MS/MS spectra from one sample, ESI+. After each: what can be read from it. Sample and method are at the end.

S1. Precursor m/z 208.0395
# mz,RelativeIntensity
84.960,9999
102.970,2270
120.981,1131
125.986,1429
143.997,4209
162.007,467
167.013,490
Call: Probably not a sample metabolite as such: calcium adduct ion, CaC7H10N3O2+. Elutes at 7.0 min.

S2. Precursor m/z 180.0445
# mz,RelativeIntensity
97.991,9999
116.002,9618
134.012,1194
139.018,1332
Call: Probably not a sample metabolite as such: calcium adduct ion, CaC6H10N3O+. Elutes at 7.0 min.

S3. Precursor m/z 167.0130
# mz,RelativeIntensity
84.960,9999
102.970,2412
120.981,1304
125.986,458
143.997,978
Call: Likely inorganic or metal-containing ion. Elutes at 7.3 min.

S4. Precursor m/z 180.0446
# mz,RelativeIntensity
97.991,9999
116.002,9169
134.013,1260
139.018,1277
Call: Probably not a sample metabolite as such: calcium adduct ion, CaC6H10N3O+. Elutes at 7.4 min.

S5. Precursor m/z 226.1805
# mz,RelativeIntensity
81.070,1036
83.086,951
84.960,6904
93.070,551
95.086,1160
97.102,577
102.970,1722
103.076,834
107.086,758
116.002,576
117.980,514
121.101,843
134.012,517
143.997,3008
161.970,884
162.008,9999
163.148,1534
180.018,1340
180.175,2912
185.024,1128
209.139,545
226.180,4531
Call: Best ion formula, uncertain: C13H24NO2+. Much of the strong signal is not assigned to this ion. Elutes at 7.4 min.

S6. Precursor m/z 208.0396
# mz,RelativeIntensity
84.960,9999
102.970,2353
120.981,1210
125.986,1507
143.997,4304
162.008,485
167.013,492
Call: Probably not a sample metabolite as such: calcium adduct ion, CaC7H10N3O2+. Elutes at 7.4 min.

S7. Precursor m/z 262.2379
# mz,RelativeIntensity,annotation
86.060,114,
88.076,668,C4H10NO+
90.977,1128,
118.086,309,C5H12NO2+
122.081,866,C4H12NO3+
183.841,112,
214.217,3713,C13H28NO+ (CH4O2 lost)
217.230,118,
244.228,154,C14H30NO2+ (H2O lost)
262.238,9999,C14H32NO3+ precursor
Call: Best ion formula, uncertain: C14H32NO3+. Elutes at 7.5 min.
Structure candidates for C14H32NO3 [M]+, most likely first: CCCCCCCCCC[N+](O)(CCO)CCO (in silico) (0.14) | other (0.86)

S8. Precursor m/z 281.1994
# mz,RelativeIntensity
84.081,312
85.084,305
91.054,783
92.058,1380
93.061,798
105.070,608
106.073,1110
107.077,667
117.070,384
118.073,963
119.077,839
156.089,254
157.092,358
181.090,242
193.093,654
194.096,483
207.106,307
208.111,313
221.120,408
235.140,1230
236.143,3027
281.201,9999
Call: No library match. No formula scored well. By mass alone: 117.070 C9H9+, 105.070 C8H9+, 91.054 C7H7+, 84.081 C5H10N+. Commonly read as 91.054 (benzyl or tropylium), though other structures fit. Elutes at 7.6 min.

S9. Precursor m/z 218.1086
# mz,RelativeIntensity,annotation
113.847,119,
113.973,124,
128.951,150,
138.055,173,
145.155,126,
176.972,455,
202.080,184,
203.086,2435,C11H10FN3+•
210.809,111,
218.109,9999,C12H13FN3+ precursor
Call: Ion C12H13FN3+, likely [M+H]+ of C12H12FN3; structure open. A better scan would help confirm this. Elutes at 7.6 min.

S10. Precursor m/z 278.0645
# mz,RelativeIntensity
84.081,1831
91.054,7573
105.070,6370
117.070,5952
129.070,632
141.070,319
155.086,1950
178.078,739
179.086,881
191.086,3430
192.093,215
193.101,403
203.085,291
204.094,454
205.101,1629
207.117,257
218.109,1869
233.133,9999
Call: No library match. No formula scored well. By mass alone: 117.070 C9H9+, 105.070 C8H9+, 91.054 C7H7+, 84.081 C5H10N+. Commonly read as 91.054 (benzyl or tropylium), 84.081 (lysine or pipecolate immonium), though other structures fit. Elutes at 7.6 min.

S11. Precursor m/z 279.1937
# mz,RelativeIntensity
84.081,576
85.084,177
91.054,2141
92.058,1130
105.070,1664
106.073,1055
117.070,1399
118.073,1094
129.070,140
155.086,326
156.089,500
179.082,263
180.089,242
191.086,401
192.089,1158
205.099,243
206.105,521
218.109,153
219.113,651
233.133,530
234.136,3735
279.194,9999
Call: Best ion formula, uncertain: C20H24N+. What was isolated is the M+1 isotope of that ion. Elutes at 7.6 min.

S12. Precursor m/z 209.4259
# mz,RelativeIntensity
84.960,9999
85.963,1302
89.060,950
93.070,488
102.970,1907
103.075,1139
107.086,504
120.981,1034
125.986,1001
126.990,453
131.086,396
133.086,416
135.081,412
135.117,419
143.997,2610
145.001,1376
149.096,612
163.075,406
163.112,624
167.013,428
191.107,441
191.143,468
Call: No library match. No formula scored well. Elutes at 7.6 min.

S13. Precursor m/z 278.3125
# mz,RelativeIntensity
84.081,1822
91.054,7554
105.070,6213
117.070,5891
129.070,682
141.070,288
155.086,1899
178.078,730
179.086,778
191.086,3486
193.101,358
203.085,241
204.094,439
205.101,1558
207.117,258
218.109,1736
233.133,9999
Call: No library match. No formula scored well. Elutes at 7.6 min.

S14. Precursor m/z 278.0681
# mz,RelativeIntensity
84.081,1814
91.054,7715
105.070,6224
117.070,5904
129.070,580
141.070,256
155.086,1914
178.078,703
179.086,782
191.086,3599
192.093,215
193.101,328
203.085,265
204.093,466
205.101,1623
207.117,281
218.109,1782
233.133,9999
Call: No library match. No formula scored well. By mass alone: 129.070 C10H9+, 117.070 C9H9+, 105.070 C8H9+, 91.054 C7H7+, 84.081 C5H10N+. Commonly read as 91.054 (benzyl or tropylium), 84.081 (lysine or pipecolate immonium), though other structures fit. Elutes at 7.6 min.

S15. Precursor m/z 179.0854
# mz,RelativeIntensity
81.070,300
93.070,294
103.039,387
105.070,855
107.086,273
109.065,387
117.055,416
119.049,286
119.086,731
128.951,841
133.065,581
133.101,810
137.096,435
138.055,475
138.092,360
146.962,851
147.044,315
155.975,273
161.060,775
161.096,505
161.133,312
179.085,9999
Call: Best ion formula, uncertain: C14H11+. May be an in-source fragment. Elutes at 7.6 min.

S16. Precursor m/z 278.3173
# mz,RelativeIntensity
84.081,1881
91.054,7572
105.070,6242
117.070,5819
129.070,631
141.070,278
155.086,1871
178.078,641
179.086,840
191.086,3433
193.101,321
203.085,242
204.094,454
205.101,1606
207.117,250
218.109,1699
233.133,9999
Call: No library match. No formula scored well. Elutes at 7.6 min.

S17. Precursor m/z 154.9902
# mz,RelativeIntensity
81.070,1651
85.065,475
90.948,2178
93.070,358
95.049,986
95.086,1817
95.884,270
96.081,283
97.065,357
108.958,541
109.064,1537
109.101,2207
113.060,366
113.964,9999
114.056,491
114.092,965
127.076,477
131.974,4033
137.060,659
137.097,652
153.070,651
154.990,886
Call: Probably not a sample metabolite as such: iron adduct ion, FeC4H7N2O+. Elutes at 7.6 min.

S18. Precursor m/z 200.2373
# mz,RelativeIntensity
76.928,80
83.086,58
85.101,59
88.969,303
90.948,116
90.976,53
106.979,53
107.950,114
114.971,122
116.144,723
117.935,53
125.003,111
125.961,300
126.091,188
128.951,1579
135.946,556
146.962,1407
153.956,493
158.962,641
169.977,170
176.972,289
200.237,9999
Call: Best ion formula, uncertain: C13H30N+. This spectrum alone may not be enough to confirm it. Elutes at 7.7 min.

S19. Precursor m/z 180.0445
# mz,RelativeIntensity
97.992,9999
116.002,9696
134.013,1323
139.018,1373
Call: Probably not a sample metabolite as such: calcium adduct ion, CaC6H10N3O+. Elutes at 7.7 min.

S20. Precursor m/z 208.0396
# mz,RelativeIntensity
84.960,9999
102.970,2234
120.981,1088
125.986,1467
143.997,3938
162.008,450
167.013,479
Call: Probably not a sample metabolite as such: calcium adduct ion, CaC7H10N3O2+. Elutes at 7.8 min.

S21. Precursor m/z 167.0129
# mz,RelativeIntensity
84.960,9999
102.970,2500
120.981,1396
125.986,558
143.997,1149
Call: Likely inorganic or metal-containing ion. Elutes at 8.1 min.

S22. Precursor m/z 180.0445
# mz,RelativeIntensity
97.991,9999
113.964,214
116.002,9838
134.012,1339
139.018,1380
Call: Probably not a sample metabolite as such: calcium adduct ion, CaC6H10N3O+. Elutes at 8.2 min.

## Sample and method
Acquired on: Q Exactive
Sample: run type: pooled QC
Project: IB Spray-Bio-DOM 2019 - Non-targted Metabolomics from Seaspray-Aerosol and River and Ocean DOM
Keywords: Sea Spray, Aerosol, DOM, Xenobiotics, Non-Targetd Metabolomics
